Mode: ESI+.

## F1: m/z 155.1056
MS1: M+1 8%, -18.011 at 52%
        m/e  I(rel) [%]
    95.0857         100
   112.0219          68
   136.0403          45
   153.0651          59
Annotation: Best ion formula, uncertain: C9H15O2+. Possibly formed in the source. Eluted at 307 s. CE 20.

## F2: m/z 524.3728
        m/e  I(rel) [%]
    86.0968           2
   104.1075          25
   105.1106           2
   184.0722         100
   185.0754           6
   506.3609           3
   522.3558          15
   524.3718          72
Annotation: The ion is C26H55NO7P+. Class: Glycerophospholipids. This scan alone may not settle the call. Eluted at 262 s. CE 20.
Assigned peaks: 104.1075 = C5H14NO+; 184.0722 = C5H15NO4P+; 524.3718 = precursor

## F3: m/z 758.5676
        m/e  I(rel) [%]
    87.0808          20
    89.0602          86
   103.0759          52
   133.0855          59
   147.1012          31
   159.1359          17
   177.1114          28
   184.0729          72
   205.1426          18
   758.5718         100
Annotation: Best ion formula, uncertain: C42H81NO8P+. The spectrum may be mixed. Eluted at 246 s. CE 20.
Assigned peaks: 87.0808 = C5H11O+; 103.0759 = C5H11O2+; 147.1012 = C7H15O3+; 184.0729 = C5H15NO4P+; 205.1426 = C10H21O4+; 758.5718 = precursor

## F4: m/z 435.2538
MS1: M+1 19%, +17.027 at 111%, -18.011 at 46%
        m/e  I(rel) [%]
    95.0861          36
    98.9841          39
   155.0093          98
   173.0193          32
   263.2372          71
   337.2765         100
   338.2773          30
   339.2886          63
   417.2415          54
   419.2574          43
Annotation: Tentatively the lipid LPA 18:2 (C21H39O7P, [M+H]+). Eluted at 358 s. CE 20.
Assigned peaks: 95.0861 = C7H11+; 98.9841 = H4O4P+; 155.0093 = C3H8O5P+; 173.0193 = C3H10O6P+; 263.2372 = C18H31O+; 337.2765 = C21H37O3+ loss of H3PO4; 339.2886 = C21H39O3+ loss of HO4P; 417.2415 = C21H38O6P+ loss of H2O

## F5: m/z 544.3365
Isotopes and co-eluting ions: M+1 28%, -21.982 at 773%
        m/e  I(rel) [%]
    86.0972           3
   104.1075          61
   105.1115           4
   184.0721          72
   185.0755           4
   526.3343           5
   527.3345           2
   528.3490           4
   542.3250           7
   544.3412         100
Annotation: Likely the lipid LPC 20:4 (C28H50NO7P, [M+H]+). Eluted at 345 s. CE 20.
Assigned peaks: 104.1075 = C5H14NO+; 184.0721 = C5H15NO4P+; 526.3343 = C28H49NO6P+ loss of H2O; 544.3412 = precursor

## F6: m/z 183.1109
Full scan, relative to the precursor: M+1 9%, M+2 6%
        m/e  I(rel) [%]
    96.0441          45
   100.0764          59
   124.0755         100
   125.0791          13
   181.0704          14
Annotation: Ion C9H15N2O2+, likely [M+H]+ of C9H14N2O2; structure open. Eluted at 264 s. CE 20.
Chance of each structure for C9H14N2O2 [M+H]+: N-Acetylnorloline, CC(=O)NC1C2CN3CCC(O2)C13, p=0.07; CC(=O)NCCCN1CC=CC1=O (in silico), p=0.04; not listed, p=0.89
Assigned peaks: 96.0441 = C5H6NO+ loss of C4H9NO; 100.0764 = C5H10NO+ loss of C4H5NO; 124.0755 = C7H10NO+ loss of C2H5NO

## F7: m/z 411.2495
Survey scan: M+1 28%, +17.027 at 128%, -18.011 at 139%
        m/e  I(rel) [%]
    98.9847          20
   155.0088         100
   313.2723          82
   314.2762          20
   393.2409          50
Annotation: Likely the lipid LPA 16:0 (C19H39O7P, [M+H]+). Eluted at 345 s. CE 20.
Assigned peaks: 98.9847 = H4O4P+; 155.0088 = C3H8O5P+; 313.2723 = C19H37O3+ loss of H3PO4; 393.2409 = C19H38O6P+ loss of H2O

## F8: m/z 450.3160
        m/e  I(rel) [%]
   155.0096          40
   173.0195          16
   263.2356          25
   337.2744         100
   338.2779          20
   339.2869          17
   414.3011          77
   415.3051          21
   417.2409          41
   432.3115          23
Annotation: [M+H]+ of C26H43NO5; a weak lead is Glycoursodeoxycholic acid, CC(CCC(=O)NCC(=O)O)C1CCC2C3C(O)CC4CC(O)CCC4(C)C3CCC12C or something close to it. Eluted at 305 s. CE 20.
Chance of each structure for C26H43NO5 [M+H]+: Glycoursodeoxycholic acid, CC(CCC(=O)NCC(=O)O)C1CCC2C3C(O)CC4CC(O)CCC4(C)C3CCC12C, p=0.07; glycodeoxycholic acid, CC(CCC(=O)NCC(=O)O)C1CCC2C3CCC4CC(O)CCC4(C)C3CC(O)C12C, p=0.07; not listed, p=0.86
Assigned peaks: 263.2356 = C18H31O+; 337.2744 = C21H37O3+; 339.2869 = C21H39O3+; 414.3011 = C26H40NO3+ loss of 2 H2O; 432.3115 = C26H42NO4+ loss of H2O

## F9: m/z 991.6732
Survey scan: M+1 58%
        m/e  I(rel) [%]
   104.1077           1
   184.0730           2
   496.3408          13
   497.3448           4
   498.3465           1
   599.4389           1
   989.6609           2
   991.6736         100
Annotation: Best ion formula, uncertain: C48H101N2O14P2+. Eluted at 267 s. CE 20.
Assigned peaks: 104.1077 = C5H14NO+; 184.0730 = C5H15NO4P+; 991.6736 = precursor

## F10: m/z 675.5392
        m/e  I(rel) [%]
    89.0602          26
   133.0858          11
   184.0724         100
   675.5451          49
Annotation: Likely the lipid SM 32:1;O2 (C37H75N2O6P, [M+H]+). The spectrum may be mixed. Eluted at 336 s. CE 20.
Assigned peaks: 184.0724 = C5H15NO4P+; 675.5451 = precursor

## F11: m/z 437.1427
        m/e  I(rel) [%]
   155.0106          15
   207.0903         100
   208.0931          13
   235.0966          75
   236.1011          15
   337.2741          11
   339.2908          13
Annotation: Likely Losartan carboxylic acid, CCCCc1nc(Cl)c(C(=O)O)n1Cc1ccc(-c2ccccc2-c2nn[nH]n2)cc1 (C22H21ClN6O2, [M+H]+). Eluted at 279 s. CE 20.

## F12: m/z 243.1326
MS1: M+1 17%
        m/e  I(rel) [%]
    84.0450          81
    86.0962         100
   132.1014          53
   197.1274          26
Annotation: Ion C11H19N2O4+, likely [M+H]+ of C11H18N2O4; structure open. Class: Carboxylic acids and derivatives. Eluted at 314 s. CE 20.
Chance of each structure for C11H18N2O4 [M+H]+: Pyroglutamylleucine, CC(C)CC(NC(=O)C1CCC(=O)N1)C(=O)O, p=0.26; not listed, p=0.74
Assigned peaks: 84.0450 = C4H6NO+; 86.0962 = C5H12N+; 132.1014 = C6H14NO2+; 197.1274 = C10H17N2O2+ loss of CH2O2

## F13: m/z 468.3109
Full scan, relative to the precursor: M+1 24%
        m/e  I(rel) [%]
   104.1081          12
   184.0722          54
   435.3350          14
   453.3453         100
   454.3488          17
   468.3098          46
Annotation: Best ion formula, uncertain: C22H47NO7P+. Some main peaks are unassigned, so the spectrum may be mixed. Eluted at 273 s. CE 20.

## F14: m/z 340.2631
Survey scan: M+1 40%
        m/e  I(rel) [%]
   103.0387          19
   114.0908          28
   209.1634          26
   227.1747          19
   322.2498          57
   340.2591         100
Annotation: Ion C18H34N3O3+, likely [M+H]+ of C18H33N3O3; structure open. Eluted at 257 s. CE 20.
Chance of each structure for C18H33N3O3 [M+H]+: O=C1CCCCCNC(=O)CCCCCNC(=O)CCCCCN1, p=0.49; 1-[4,6-bis(1-hydroxypentyl)-1,3,5-triazin-2-yl]pentan-1-ol, CCCCC(O)c1nc(C(O)CCCC)nc(C(O)CCCC)n1, p=0.05; not listed, p=0.46
Assigned peaks: 103.0387 = C4H7O3+; 114.0908 = C6H12NO+; 209.1634 = C12H21N2O+; 227.1747 = C12H23N2O2+; 322.2498 = C18H32N3O2+ loss of H2O; 340.2591 = precursor

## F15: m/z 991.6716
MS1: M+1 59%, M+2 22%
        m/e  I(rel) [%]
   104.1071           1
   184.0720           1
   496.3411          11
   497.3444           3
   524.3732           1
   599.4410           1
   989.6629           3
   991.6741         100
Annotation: Best ion formula, uncertain: C48H101N2O14P2+. Eluted at 334 s. CE 20.
Assigned peaks: 104.1071 = C5H14NO+; 184.0720 = C5H15NO4P+; 991.6741 = precursor

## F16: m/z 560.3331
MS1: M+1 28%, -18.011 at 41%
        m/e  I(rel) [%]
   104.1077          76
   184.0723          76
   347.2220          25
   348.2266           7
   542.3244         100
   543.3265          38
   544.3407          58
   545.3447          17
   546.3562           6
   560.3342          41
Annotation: Likely the lipid LPC 20:4;O (C28H50NO8P, [M+H]+). Eluted at 339 s. CE 20.
Assigned peaks: 104.1077 = C5H14NO+; 184.0723 = C5H15NO4P+; 347.2220 = C21H31O4+; 542.3244 = C28H49NO7P+ loss of H2O; 560.3342 = precursor

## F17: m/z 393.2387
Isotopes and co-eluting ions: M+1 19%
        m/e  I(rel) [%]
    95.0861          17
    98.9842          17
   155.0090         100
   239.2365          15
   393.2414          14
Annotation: The ion is C19H38O6P+. This scan alone may not settle the call. Eluted at 344 s. CE 20.
Chance of each structure for C19H37O6P [M+H]+: CPA(16:0/0:0), CCCCCCCCCCCCCCCC(=O)OCC1COP(=O)(O)O1, p=0.44; not listed, p=0.56
Assigned peaks: 95.0861 = C7H11+; 98.9842 = H4O4P+; 155.0090 = C3H8O5P+; 239.2365 = C16H31O+; 393.2414 = precursor

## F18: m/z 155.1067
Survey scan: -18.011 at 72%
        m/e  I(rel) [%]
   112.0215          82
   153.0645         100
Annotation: Best ion formula, uncertain: C9H15O2+. This ion alone may not settle the call. Some main peaks are unassigned, so the spectrum may be mixed. Eluted at 302 s. CE 20.

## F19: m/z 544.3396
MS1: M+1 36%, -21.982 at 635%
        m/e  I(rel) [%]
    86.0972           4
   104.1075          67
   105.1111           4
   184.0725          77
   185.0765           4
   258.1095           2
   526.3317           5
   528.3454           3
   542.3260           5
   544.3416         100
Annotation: Likely the lipid LPC 20:4 (C28H50NO7P, [M+H]+). Eluted at 272 s. CE 20.
Assigned peaks: 86.0972 = C5H12N+; 104.1075 = C5H14NO+; 184.0725 = C5H15NO4P+; 526.3317 = C28H49NO6P+ loss of H2O; 544.3416 = precursor

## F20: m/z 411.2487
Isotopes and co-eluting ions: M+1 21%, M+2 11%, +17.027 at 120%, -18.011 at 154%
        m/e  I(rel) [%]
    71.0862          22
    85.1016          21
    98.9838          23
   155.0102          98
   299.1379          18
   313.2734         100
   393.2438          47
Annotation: Likely the lipid LPA 16:0 (C19H39O7P, [M+H]+). Eluted at 357 s. CE 20.
Assigned peaks: 71.0862 = C5H11+; 85.1016 = C6H13+; 98.9838 = H4O4P+; 155.0102 = C3H8O5P+; 313.2734 = C19H37O3+ loss of H3PO4; 393.2438 = C19H38O6P+ loss of H2O

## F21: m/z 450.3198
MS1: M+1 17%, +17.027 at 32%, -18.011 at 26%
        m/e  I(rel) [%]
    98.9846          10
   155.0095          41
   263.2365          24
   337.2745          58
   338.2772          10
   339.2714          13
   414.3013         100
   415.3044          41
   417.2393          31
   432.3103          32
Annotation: [M+H]+ of C26H43NO5; a weak lead is Glycoursodeoxycholic acid, CC(CCC(=O)NCC(=O)O)C1CCC2C3C(O)CC4CC(O)CCC4(C)C3CCC12C or something close to it. Eluted at 308 s. CE 20.
Chance of each structure for C26H43NO5 [M+H]+: Glycoursodeoxycholic acid, CC(CCC(=O)NCC(=O)O)C1CCC2C3C(O)CC4CC(O)CCC4(C)C3CCC12C, p=0.07; glycodeoxycholic acid, CC(CCC(=O)NCC(=O)O)C1CCC2C3CCC4CC(O)CCC4(C)C3CC(O)C12C, p=0.07; not listed, p=0.86
Assigned peaks: 263.2365 = C18H31O+; 337.2745 = C21H37O3+; 339.2714 = C24H35O+; 414.3013 = C26H40NO3+ loss of 2 H2O; 432.3103 = C26H42NO4+ loss of H2O

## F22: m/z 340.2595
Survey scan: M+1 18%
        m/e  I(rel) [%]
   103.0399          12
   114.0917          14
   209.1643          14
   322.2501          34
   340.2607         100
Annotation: Ion C18H34N3O3+, likely [M+H]+ of C18H33N3O3; structure open. Eluted at 257 s. CE 20.
Chance of each structure for C18H33N3O3 [M+H]+: O=C1CCCCCNC(=O)CCCCCNC(=O)CCCCCN1, p=0.49; 1-[4,6-bis(1-hydroxypentyl)-1,3,5-triazin-2-yl]pentan-1-ol, CCCCC(O)c1nc(C(O)CCCC)nc(C(O)CCCC)n1, p=0.05; not listed, p=0.46
Assigned peaks: 103.0399 = C4H7O3+; 114.0917 = C6H12NO+; 209.1643 = C12H21N2O+; 322.2501 = C18H32N3O2+ loss of H2O; 340.2607 = precursor

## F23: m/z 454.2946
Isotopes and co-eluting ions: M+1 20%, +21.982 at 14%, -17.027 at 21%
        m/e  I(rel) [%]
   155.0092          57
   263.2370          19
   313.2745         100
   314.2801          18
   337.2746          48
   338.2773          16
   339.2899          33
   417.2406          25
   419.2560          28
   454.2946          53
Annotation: Ion C21H45NO7P+, likely [M+H]+ of C21H44NO7P; structure open. Class: Glycerophospholipids. Eluted at 341 s. CE 20.
Assigned peaks: 155.0092 = C3H8O5P+; 263.2370 = C18H31O+; 313.2745 = C19H37O3+; 419.2560 = C21H40O6P+ loss of H2O + NH3; 454.2946 = precursor

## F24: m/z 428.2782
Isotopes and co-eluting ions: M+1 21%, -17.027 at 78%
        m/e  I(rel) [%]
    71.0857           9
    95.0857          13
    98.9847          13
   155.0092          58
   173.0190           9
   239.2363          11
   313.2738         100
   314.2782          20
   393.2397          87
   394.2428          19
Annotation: Best ion formula, uncertain: C19H43NO7P+. This ion alone may not settle the call. Eluted at 344 s. CE 20.
Assigned peaks: 71.0857 = C5H11+; 95.0857 = C7H11+; 98.9847 = H4O4P+; 155.0092 = C3H8O5P+; 173.0190 = C3H10O6P+; 239.2363 = C16H31O+; 393.2397 = C19H38O6P+ loss of H2O + NH3

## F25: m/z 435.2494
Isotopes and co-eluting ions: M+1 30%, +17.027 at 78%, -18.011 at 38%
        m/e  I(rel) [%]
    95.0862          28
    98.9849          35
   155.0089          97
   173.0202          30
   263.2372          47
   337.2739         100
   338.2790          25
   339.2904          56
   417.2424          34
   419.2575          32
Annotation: Tentatively the lipid LPA 18:2 (C21H39O7P, [M+H]+). Eluted at 355 s. CE 20.
Assigned peaks: 95.0862 = C7H11+; 98.9849 = H4O4P+; 155.0089 = C3H8O5P+; 173.0202 = C3H10O6P+; 263.2372 = C18H31O+; 337.2739 = C21H37O3+ loss of H3PO4; 339.2904 = C21H39O3+ loss of HO4P; 417.2424 = C21H38O6P+ loss of H2O

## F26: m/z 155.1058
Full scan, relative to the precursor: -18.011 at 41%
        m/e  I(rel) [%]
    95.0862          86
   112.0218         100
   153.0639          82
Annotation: Best ion formula, uncertain: C9H15O2+. Possibly formed in the source. Eluted at 297 s. CE 20.

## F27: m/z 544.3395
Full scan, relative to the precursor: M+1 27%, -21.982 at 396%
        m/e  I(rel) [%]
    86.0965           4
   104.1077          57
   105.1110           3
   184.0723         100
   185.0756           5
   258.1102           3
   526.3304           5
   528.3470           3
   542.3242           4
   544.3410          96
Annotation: Likely the lipid LPC 20:4 (C28H50NO7P, [M+H]+). Eluted at 264 s. CE 20.
Assigned peaks: 104.1077 = C5H14NO+; 184.0723 = C5H15NO4P+; 526.3304 = C28H49NO6P+ loss of H2O; 544.3410 = precursor

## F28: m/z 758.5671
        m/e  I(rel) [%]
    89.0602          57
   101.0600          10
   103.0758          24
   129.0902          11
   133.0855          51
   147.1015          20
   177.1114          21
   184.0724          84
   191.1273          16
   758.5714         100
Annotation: Best ion formula, uncertain: C42H81NO8P+. The spectrum may be mixed. Eluted at 319 s. CE 20.
Assigned peaks: 101.0600 = C5H9O2+; 103.0758 = C5H11O2+; 129.0902 = C7H13O2+; 147.1015 = C7H15O3+; 184.0724 = C5H15NO4P+; 191.1273 = C9H19O4+; 758.5714 = precursor

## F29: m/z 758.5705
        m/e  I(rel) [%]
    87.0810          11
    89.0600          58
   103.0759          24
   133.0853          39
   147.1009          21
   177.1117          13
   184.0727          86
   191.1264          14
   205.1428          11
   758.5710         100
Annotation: Best ion formula, uncertain: C42H81NO8P+. The spectrum may be mixed. Eluted at 255 s. CE 20.
Assigned peaks: 87.0810 = C5H11O+; 103.0759 = C5H11O2+; 147.1009 = C7H15O3+; 184.0727 = C5H15NO4P+; 191.1264 = C9H19O4+; 205.1428 = C10H21O4+; 758.5710 = precursor

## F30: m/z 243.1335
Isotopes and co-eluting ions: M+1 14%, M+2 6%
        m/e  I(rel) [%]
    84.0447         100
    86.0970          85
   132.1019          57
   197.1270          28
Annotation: Ion C11H19N2O4+, likely [M+H]+ of C11H18N2O4; structure open. Class: Carboxylic acids and derivatives. Eluted at 316 s. CE 20.
Chance of each structure for C11H18N2O4 [M+H]+: Pyroglutamylleucine, CC(C)CC(NC(=O)C1CCC(=O)N1)C(=O)O, p=0.26; not listed, p=0.74
Assigned peaks: 84.0447 = C4H6NO+; 86.0970 = C5H12N+; 132.1019 = C6H14NO2+; 197.1270 = C10H17N2O2+ loss of CH2O2

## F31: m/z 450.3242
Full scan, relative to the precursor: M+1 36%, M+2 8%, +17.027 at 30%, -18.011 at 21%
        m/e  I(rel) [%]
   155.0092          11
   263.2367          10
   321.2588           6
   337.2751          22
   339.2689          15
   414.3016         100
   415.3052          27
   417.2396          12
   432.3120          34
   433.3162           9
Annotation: [M+H]+ of C26H43NO5; a weak lead is Glycoursodeoxycholic acid, CC(CCC(=O)NCC(=O)O)C1CCC2C3C(O)CC4CC(O)CCC4(C)C3CCC12C or something close to it. This spectrum alone may not be enough to confirm it. Eluted at 314 s. CE 20.
Chance of each structure for C26H43NO5 [M+H]+: Glycoursodeoxycholic acid, CC(CCC(=O)NCC(=O)O)C1CCC2C3C(O)CC4CC(O)CCC4(C)C3CCC12C, p=0.18; glycodeoxycholic acid, CC(CCC(=O)NCC(=O)O)C1CCC2C3CCC4CC(O)CCC4(C)C3CC(O)C12C, p=0.07; not listed, p=0.75
Assigned peaks: 263.2367 = C18H31O+; 321.2588 = C24H33+; 337.2751 = C21H37O3+; 339.2689 = C24H35O+; 414.3016 = C26H40NO3+ loss of 2 H2O; 432.3120 = C26H42NO4+ loss of H2O

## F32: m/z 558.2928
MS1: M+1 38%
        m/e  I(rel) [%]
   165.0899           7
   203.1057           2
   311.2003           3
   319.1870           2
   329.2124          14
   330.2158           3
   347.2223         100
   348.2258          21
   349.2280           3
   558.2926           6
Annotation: Ion C27H44NO11+, likely [M+NH4]+ of C27H40O11; structure open. This scan alone may not settle the call. Eluted at 302 s. CE 20.
Assigned peaks: 165.0899 = C10H13O2+; 329.2124 = C21H29O3+; 347.2223 = C21H31O4+; 558.2926 = precursor

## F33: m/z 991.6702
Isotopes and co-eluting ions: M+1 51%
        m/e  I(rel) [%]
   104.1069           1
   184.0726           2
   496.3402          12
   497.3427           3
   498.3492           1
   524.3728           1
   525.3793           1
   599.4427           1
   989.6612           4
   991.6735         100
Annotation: Best ion formula, uncertain: C48H101N2O14P2+. Eluted at 333 s. CE 20.
Assigned peaks: 104.1069 = C5H14NO+; 184.0726 = C5H15NO4P+; 991.6735 = precursor

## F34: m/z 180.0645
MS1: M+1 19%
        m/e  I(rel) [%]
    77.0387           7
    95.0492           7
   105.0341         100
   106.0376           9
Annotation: The ion is C9H10NO3+. Class: Benzene and substituted derivatives. This scan alone may not settle the call. Eluted at 314 s. CE 20.
Assigned peaks: 77.0387 = C6H5+; 95.0492 = C6H7O+ loss of C3H3NO2; 105.0341 = C7H5O+ loss of C2H5NO2

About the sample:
Sample origin: Homo sapiens
Instrument: Bruker Impact II QqTOF
Study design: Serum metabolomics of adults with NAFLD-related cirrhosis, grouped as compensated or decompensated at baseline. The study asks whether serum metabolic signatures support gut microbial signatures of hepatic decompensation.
Sample: material: serum; clinical group: compensated NAFLD-related cirrhosis; method: HILIC; SeQuant ZIC-pHILIC Column; Bruker Impact II QqTOF; chromatography: HILIC; SeQuant ZIC-pHILIC Column
Study: Cirrhosis-related metabolomics study
Accession: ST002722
